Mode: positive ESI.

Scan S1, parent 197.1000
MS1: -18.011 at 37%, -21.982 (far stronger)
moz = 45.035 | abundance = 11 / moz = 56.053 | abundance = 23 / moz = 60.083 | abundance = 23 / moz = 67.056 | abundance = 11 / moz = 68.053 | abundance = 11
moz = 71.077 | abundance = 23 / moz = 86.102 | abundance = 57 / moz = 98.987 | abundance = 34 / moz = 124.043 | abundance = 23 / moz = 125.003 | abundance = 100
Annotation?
Fragments with one fitting formula: 45.035 C2H5O+. Observed at 8.0 min.

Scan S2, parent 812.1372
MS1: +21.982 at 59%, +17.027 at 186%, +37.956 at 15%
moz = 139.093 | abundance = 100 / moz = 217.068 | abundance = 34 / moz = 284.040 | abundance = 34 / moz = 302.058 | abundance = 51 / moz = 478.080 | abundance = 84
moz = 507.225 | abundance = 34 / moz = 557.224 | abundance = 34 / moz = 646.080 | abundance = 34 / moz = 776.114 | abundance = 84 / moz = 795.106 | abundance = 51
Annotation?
Unknown. Observed at 8.1 min.

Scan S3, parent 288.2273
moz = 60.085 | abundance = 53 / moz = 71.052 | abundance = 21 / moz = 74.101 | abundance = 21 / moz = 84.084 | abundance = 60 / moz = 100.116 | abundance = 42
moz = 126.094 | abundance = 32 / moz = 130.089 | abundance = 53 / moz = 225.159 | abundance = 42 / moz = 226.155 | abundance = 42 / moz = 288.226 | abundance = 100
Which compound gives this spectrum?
Unassigned. Observed at 8.1 min.

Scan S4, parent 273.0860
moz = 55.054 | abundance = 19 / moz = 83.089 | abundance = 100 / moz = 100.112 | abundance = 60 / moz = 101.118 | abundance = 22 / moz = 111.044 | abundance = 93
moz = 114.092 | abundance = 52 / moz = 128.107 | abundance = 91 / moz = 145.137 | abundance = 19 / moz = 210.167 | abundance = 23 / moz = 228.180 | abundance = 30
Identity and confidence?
Fragments with one fitting formula: 55.054 C4H7+. Observed at 8.1 min.

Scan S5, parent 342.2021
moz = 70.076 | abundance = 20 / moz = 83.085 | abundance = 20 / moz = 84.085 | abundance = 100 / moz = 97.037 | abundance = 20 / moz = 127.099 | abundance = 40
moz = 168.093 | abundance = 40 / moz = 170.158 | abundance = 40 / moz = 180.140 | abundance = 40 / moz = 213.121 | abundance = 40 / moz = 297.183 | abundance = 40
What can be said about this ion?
Losses from the precursor: CH3NO to 297.183. Fragments with one fitting formula: 83.085 C6H11+. Observed at 8.1 min.

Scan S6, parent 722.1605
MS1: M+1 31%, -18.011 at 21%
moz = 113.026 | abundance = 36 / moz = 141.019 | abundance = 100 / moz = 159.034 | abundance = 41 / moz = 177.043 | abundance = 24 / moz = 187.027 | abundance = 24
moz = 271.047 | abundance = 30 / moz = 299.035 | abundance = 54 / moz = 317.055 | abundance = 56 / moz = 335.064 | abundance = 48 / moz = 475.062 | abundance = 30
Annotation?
Ion formula probably C24H36NO24+. (p = 0.75). Observed at 8.1 min.
Fragment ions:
- 113.026 C5H5O3+
- 141.019 C6H5O4+
- 187.027 C7H7O6+
- 271.047 C11H11O8+
- 317.055 C12H13O10+
- 335.064 C12H15O11+
- 475.062 C14H19O18+

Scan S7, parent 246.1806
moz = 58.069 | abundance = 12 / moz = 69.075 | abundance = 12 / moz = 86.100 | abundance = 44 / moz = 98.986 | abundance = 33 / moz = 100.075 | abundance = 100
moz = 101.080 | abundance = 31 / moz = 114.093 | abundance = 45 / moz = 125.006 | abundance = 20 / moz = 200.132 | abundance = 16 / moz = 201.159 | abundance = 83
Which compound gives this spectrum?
Formula candidates: C11H24N3O3+, score 0.11. Observed at 8.1 min.

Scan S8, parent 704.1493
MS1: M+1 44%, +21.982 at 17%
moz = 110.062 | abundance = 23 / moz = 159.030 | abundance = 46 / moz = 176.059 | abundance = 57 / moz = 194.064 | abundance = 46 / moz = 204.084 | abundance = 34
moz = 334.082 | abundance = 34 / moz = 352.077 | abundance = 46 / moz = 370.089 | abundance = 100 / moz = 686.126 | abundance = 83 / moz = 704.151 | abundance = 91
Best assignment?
Ion formula probably C24H34NO23+. Another ion of the same compound would help confirm this. (p = 0.72). Observed at 8.1 min.
Fragment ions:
- 110.062 C6H8NO+
- 159.030 C6H7O5+
- 204.084 C15H10N+
- 334.082 C12H16NO10+
- 352.077 C8H18NO14+
- 704.151 C24H34NO23+ (precursor)

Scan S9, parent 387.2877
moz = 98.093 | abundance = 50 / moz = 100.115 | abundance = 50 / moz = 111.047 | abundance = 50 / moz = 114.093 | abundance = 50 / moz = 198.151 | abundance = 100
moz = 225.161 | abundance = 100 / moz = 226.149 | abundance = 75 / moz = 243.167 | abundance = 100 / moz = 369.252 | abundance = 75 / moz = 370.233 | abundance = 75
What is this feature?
Fragments with one fitting formula: 114.093 C6H12NO+. Observed at 8.2 min.

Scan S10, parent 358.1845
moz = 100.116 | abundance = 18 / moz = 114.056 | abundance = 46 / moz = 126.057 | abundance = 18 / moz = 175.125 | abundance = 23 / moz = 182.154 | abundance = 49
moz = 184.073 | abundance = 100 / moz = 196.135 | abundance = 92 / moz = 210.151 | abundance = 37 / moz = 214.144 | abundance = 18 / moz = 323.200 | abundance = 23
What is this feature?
Losses from the precursor: C6H10O5 to 196.135, C6H8O6 to 182.154. Fragments with one fitting formula: 126.057 C6H8NO2+. Observed at 8.0 min.

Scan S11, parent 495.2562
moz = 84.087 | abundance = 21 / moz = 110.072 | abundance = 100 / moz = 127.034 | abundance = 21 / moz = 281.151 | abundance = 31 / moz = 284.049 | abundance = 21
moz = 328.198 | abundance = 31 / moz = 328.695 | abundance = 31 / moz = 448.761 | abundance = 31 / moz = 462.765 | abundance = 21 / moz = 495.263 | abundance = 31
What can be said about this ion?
Not annotated. Observed at 8.1 min.

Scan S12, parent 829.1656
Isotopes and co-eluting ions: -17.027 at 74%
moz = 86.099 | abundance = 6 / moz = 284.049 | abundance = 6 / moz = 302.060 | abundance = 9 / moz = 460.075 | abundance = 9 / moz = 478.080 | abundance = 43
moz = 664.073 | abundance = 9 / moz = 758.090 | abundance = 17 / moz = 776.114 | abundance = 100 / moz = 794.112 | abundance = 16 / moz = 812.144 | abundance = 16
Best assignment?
Losses from the precursor: NH3 to 812.144. Fragments with one fitting formula: 86.099 C5H12N+. Observed at 8.1 min.

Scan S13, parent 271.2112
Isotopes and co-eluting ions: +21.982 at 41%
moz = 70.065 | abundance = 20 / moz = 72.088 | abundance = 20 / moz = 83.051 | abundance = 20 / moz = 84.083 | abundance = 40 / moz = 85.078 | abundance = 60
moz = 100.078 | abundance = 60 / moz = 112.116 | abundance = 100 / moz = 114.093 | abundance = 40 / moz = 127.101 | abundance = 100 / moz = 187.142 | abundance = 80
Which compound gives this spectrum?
Fragments with one fitting formula: 83.051 C5H7O+, 70.065 C4H8N+. Often a marker: 70.065 (proline immonium); isomers are possible. Observed at 8.1 min.

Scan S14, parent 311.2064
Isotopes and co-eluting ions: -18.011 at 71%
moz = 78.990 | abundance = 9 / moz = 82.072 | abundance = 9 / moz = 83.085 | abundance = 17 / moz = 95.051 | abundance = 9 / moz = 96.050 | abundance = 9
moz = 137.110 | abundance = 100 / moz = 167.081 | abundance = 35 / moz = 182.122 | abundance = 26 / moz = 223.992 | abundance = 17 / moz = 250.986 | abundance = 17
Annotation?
Formula candidates: C15H27N4O3+, score 0.10. Fragments with one fitting formula: 95.051 C6H7O+, 83.085 C6H11+. Observed at 8.0 min.

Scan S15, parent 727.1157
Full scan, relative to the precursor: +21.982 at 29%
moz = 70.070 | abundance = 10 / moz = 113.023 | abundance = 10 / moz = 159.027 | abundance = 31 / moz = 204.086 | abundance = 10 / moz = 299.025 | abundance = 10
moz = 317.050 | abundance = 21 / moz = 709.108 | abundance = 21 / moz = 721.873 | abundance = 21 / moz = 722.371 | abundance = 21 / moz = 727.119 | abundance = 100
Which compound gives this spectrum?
Ion formula probably C24H32NaO24+. Another ion of the same compound would help confirm this. Observed at 8.1 min.

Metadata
Sample origin: Haliotis discus hannai
Mass spectrometer: ABI Sciex 5600 TripleTOF
Study design: Juvenile Pacific abalone were acclimated at 10 °C or 30 °C for 62 days, then exposed to acute 31 °C heat stress. Hepatopancreas metabolomes were compared before and after heat exposure to study metabolic adaptation to heat.
Sample: treatment: 31 °C acute heat for 3 hours; method: positive ion mode, HILIC; acclimation: 30 °C for 62 days; material: hepatopancreas; chromatography: HILIC; Acquity UPLC BEH Amide (100 x 2.1mm, 1.7µm)
Data set: Metabolomics Adaptation of Juvenile Pacific Abalone Haliotis discus hannai to Heat Stress
Repository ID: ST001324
